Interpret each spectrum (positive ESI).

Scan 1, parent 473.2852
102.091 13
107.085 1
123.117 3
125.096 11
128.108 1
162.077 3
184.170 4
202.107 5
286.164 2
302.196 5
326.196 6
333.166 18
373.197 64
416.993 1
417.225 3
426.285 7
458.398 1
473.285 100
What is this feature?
No annotation. Observed at 285 s.

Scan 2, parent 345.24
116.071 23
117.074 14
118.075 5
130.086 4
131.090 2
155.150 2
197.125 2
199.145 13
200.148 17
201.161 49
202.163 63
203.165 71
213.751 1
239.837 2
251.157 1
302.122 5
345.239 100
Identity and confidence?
Fragments with one fitting formula: 130.086 C6H12NO2+, 116.071 C5H10NO2+. Observed at 287 s.

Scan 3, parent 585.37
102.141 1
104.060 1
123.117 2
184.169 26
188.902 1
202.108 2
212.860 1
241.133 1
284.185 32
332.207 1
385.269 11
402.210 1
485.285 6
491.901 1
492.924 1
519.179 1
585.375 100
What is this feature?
Fragments with one fitting formula: 123.117 C9H15+. Observed at 300 s.

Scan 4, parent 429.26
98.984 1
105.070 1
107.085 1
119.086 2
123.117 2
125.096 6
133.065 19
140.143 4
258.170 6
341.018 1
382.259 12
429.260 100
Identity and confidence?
Fragments with one fitting formula: 140.143 C9H18N+, 123.117 C9H15+, 119.086 C9H11+. Observed at 301 s.

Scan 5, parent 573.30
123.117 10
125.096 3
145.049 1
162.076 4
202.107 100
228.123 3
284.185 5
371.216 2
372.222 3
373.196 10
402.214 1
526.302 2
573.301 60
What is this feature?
Fragments with one fitting formula: 123.117 C9H15+. Observed at 310 s.

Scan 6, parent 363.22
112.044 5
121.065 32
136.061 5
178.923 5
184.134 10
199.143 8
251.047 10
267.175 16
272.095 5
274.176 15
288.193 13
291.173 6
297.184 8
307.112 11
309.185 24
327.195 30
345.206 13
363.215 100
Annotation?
Fragments with one fitting formula: 121.065 C8H9O+. Observed at 320 s.

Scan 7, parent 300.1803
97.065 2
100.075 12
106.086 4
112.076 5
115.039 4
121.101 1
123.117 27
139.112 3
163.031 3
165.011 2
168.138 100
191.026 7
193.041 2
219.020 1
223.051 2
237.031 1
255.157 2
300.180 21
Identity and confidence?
Fragments with one fitting formula: 123.117 C9H15+. Observed at 322 s.

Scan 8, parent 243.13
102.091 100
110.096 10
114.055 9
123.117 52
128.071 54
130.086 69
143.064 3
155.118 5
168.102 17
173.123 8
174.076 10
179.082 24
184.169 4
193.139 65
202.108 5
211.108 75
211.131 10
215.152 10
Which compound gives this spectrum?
Fragments with one fitting formula: 130.086 C6H12NO2+. Observed at 325 s.

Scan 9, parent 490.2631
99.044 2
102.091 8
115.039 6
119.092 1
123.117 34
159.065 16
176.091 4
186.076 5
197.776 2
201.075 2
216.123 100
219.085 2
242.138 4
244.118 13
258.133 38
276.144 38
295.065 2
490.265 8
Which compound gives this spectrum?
Fragments with one fitting formula: 123.117 C9H15+, 115.039 C5H7O3+. Observed at 331 s.

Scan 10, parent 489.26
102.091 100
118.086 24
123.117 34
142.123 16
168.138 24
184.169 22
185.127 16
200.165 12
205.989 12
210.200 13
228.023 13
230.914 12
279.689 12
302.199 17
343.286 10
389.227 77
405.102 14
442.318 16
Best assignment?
Fragments with one fitting formula: 142.123 C8H16NO+, 123.117 C9H15+, 118.086 C5H12NO2+. Observed at 341 s.

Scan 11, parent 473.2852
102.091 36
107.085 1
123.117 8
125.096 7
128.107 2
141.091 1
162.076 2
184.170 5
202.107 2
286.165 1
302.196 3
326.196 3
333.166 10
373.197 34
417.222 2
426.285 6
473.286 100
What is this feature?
Fragments with one fitting formula: 123.117 C9H15+. Observed at 343 s.

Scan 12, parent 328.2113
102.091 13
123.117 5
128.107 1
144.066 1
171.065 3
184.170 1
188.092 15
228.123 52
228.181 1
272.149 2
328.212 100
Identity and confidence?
Fragments with one fitting formula: 123.117 C9H15+. Observed at 346 s.

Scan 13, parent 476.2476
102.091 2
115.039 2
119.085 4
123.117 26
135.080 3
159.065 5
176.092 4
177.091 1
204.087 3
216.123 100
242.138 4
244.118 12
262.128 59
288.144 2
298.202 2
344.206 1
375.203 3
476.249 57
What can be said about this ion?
Fragments with one fitting formula: 123.117 C9H15+. Observed at 352 s.

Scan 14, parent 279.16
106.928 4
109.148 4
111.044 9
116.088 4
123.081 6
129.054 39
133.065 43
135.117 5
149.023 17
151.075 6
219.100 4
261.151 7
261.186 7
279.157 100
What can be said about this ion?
Fragments with one fitting formula: 135.117 C10H15+, 123.081 C8H11O+, 111.044 C6H7O2+. Observed at 359 s.

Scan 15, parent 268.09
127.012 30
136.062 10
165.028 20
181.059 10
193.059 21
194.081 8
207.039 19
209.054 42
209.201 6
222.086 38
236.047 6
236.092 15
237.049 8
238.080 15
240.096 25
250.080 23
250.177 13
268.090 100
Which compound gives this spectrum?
No annotation. Observed at 374 s.

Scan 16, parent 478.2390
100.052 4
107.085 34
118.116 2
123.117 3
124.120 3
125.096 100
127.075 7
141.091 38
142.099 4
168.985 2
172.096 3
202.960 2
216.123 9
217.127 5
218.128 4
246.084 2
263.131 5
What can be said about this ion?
Fragments with one fitting formula: 141.091 C8H13O2+, 107.085 C8H11+. Observed at 390 s.

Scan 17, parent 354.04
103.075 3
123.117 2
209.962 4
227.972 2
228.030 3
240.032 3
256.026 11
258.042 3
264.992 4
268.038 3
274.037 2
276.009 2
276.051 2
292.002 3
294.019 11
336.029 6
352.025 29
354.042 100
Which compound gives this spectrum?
Fragments with one fitting formula: 123.117 C9H15+, 103.075 C5H11O2+. Observed at 409 s.

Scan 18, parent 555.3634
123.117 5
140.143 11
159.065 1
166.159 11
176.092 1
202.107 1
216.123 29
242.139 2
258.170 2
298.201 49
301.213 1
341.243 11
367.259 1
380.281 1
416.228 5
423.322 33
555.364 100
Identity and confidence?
Fragments with one fitting formula: 166.159 C11H20N+, 140.143 C9H18N+, 123.117 C9H15+. Observed at 413 s.

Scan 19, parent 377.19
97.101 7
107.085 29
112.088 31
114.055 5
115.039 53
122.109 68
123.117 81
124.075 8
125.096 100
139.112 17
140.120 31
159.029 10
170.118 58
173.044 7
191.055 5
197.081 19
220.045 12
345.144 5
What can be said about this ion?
Fragments with one fitting formula: 123.117 C9H15+, 115.039 C5H7O3+, 114.055 C5H8NO2+, 107.085 C8H11+, 97.101 C7H13+. Observed at 417 s.

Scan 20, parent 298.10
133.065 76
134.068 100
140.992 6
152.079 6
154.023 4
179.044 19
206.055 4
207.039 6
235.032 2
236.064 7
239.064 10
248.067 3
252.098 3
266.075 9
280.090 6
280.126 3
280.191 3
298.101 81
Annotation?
Not annotated. Observed at 443 s.

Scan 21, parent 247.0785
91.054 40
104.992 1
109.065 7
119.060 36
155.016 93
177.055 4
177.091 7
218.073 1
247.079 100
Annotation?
Fragments with one fitting formula: 119.060 C7H7N2+, 91.054 C7H7+. Possible markers: 91.054 (benzyl or tropylium). Observed at 450 s.

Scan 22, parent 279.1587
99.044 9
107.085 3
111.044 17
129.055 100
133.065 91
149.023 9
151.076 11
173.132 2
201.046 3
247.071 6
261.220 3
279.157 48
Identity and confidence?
Not annotated. Observed at 452 s.

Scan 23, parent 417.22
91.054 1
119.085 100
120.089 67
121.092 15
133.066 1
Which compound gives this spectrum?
Fragments with one fitting formula: 119.085 C9H11+. Observed at 470 s.

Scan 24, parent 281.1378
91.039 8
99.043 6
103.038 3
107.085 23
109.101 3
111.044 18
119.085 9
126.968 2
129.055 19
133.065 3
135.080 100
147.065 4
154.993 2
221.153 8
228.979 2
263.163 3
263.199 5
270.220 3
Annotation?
Fragments with one fitting formula: 119.085 C9H11+, 107.085 C8H11+, 91.039 C3H7O3+. Observed at 486 s.

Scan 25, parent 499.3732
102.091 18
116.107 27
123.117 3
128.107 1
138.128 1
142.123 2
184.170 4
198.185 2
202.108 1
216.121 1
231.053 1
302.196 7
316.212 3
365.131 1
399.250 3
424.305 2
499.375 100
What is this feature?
Fragments with one fitting formula: 142.123 C8H16NO+, 123.117 C9H15+. Observed at 489 s.

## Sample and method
Organism: Papio anubis
Instrument: LTQ Orbitrap Velos (Thermo Scientific)
Preparation in this study: Lipid extraction from fetal left ventricle tissue; nanoACQUITY UPLC HSS T3 reverse-phase column, positive ESI, LTQ Orbitrap Velos, m/z 200-2000.
This injection: material: fetal cardiac tissue
Title: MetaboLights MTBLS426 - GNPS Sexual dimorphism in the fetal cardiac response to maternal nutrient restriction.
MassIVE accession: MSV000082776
